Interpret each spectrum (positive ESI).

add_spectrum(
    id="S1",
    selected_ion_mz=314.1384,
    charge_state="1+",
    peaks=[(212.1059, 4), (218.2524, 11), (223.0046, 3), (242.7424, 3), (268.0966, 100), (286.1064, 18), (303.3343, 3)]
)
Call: [M+H]+ of C18H19NO4, probably Coumarin 314, CCOC(=O)c1cc2cc3c4c(c2oc1=O)CCCN4CCC3. A better scan would help confirm this. (p = 0.85). Observed at 10.7 min.
Ranked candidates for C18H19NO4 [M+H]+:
Coumarin 314, CCOC(=O)c1cc2cc3c4c(c2oc1=O)CCCN4CCC3 85%
other 15%
Annotated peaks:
268.0966 = C16H14NO3+ loss of C2H6O

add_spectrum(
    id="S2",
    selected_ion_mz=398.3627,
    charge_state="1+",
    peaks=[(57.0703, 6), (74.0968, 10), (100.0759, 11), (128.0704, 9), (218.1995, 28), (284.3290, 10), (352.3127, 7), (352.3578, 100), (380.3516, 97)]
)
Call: Ion C24H48NO3+, likely [M+H]+ of C24H47NO3; structure open. Observed at 10.9 min.

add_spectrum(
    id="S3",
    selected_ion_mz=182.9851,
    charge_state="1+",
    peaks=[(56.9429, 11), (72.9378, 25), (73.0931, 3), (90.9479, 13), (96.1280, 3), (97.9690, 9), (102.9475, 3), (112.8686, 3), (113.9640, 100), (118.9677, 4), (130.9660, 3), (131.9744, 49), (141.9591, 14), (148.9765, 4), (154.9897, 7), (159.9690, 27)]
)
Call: Reads as inorganic or metal-containing ion. (p = 0.80). Observed at 11.3 min.

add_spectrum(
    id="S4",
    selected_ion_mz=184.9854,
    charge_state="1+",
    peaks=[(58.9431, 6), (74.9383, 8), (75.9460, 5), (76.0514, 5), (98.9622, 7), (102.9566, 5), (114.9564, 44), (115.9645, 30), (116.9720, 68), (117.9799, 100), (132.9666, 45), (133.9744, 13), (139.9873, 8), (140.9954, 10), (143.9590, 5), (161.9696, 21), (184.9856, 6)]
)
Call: Reads as inorganic or metal-containing ion. (p = 0.80). Observed at 11.4 min.

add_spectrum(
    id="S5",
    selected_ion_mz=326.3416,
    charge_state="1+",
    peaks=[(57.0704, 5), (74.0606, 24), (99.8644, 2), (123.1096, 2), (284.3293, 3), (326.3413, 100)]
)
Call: Best ion formula, uncertain: C21H44NO+. (p = 0.88). Observed at 11.7 min.
Annotated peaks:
326.3413 = precursor
74.0606 = C3H8NO+
57.0704 = C4H9+

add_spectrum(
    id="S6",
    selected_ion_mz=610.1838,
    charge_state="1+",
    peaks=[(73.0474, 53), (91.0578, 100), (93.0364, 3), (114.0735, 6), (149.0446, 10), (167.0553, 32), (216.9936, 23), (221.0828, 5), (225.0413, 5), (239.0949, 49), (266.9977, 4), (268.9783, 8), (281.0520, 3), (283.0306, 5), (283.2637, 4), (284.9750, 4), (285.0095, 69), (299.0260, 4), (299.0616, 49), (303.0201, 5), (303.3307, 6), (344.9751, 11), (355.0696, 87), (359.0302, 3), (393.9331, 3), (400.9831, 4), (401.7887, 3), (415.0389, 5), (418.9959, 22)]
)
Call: Reads as siloxane background ion. (p = 0.95). Observed at 13.9 min.

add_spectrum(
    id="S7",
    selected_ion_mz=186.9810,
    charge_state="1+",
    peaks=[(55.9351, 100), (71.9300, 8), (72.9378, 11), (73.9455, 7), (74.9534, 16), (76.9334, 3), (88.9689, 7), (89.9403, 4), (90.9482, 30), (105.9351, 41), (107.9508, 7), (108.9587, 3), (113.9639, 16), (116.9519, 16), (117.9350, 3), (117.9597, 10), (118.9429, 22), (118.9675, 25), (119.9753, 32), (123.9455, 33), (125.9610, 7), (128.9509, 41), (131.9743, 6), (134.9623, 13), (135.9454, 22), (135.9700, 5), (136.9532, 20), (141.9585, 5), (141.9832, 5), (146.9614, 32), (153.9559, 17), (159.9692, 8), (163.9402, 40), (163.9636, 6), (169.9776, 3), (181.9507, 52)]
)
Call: Reads as inorganic or metal-containing ion. (p = 0.80). Observed at 14.0 min.

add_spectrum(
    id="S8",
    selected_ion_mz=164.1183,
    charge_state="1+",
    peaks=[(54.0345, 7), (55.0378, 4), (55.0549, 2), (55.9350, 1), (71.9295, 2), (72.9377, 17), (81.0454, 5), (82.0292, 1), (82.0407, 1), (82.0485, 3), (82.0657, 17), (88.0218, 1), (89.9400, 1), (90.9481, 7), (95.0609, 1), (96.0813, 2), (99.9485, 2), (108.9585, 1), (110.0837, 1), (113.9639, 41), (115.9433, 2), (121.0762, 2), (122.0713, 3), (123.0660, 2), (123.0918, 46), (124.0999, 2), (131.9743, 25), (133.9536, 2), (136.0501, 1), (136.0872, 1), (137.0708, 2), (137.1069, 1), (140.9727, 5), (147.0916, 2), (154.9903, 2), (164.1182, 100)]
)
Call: The ion is C9H14N3+. A better scan would help confirm this. Observed at 14.1 min.

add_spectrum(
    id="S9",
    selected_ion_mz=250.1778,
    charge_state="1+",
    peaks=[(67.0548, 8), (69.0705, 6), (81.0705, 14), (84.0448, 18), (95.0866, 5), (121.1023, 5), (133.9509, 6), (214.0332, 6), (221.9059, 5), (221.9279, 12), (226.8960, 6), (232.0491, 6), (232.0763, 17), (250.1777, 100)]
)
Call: The ion is C13H25NNaO2+. This ion alone may not settle the call. Observed at 14.6 min.

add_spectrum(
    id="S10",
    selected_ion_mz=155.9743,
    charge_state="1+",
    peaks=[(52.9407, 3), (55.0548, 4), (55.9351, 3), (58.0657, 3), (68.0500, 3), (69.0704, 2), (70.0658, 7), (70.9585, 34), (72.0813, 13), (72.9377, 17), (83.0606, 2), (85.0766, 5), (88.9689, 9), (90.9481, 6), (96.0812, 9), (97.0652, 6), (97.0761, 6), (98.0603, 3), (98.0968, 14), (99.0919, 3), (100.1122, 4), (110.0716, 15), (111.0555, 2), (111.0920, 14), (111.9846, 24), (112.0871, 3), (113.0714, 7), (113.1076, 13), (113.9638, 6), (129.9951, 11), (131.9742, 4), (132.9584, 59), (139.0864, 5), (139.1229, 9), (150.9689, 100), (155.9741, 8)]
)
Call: Reads as inorganic or metal-containing ion. (p = 0.80). Observed at 14.6 min.

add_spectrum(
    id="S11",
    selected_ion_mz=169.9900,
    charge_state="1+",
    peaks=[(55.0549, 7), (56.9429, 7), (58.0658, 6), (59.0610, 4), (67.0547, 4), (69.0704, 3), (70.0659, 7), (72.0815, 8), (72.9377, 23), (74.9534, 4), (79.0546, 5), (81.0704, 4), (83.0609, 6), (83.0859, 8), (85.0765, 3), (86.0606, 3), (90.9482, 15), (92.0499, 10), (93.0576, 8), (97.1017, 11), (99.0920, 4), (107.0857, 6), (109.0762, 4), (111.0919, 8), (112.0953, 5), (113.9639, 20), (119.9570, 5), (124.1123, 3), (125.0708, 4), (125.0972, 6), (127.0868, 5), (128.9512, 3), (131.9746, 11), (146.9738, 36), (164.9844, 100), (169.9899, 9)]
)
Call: Reads as inorganic or metal-containing ion. (p = 0.80). Observed at 14.6 min.

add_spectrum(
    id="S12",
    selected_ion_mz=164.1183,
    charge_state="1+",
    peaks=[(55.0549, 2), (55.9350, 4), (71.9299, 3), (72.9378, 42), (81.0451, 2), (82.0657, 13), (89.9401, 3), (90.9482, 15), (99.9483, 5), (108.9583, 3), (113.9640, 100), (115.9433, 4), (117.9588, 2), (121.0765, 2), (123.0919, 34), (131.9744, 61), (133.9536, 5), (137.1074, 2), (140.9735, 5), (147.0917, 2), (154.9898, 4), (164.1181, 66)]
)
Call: The ion is C9H14N3+. A better scan would help confirm this. Much of the strong signal is not assigned to this ion. Observed at 14.6 min.

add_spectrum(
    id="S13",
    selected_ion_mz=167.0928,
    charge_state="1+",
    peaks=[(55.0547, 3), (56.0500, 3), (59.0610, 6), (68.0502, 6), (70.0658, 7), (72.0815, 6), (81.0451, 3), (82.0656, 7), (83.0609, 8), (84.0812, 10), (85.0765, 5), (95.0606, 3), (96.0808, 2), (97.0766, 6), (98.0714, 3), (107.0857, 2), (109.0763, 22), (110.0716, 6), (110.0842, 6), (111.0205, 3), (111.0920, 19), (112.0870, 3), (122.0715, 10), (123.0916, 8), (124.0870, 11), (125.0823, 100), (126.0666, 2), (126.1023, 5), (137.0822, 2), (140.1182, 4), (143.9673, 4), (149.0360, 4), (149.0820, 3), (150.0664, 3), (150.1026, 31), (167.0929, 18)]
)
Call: Ion C7H11N4O+, likely [M+H]+ of C7H10N4O; structure open. Likely class: Organonitrogen compounds. (p = 0.88). Observed at 14.7 min.
Ranked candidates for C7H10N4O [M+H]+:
CC(=O)Nc1nc(C)nc(C)n1 (in silico) 9%
CC(=O)Nc1nnc(C)c(C)n1 (in silico) 5%
N-(4-amino-2-methylpyrimidin-5-yl)acetamide, CC(=O)Nc1cnc(C)nc1N 4%
other 82%
Annotated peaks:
167.0929 = precursor
125.0823 = C5H9N4+ loss of C2H2O
124.0870 = C6H10N3+ loss of HNCO
122.0715 = C6H8N3+ loss of CH3NO
111.0920 = C6H11N2+ loss of CN2O
110.0716 = C5H8N3+ loss of C2H3NO
109.0763 = C6H9N2+ loss of CH2N2O
97.0766 = C5H9N2+ loss of C2H2N2O
85.0765 = C4H9N2+ loss of C3H2N2O
84.0812 = C5H10N+ loss of C2HN3O
83.0609 = C4H7N2+ loss of C3H4N2O
82.0656 = C5H8N+ loss of C2H3N3O
72.0815 = C4H10N+ loss of C3HN3O
70.0658 = C4H8N+ loss of C3H3N3O
68.0502 = C4H6N+ loss of C3H5N3O
59.0610 = C2H7N2+

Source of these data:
MS platform: Q Exactive HF
Preparation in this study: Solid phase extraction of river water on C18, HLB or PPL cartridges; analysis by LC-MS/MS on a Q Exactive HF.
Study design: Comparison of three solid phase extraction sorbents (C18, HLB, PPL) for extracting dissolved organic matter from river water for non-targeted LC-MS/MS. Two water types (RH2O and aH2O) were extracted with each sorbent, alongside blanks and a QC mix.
Run type: pooled QC
Data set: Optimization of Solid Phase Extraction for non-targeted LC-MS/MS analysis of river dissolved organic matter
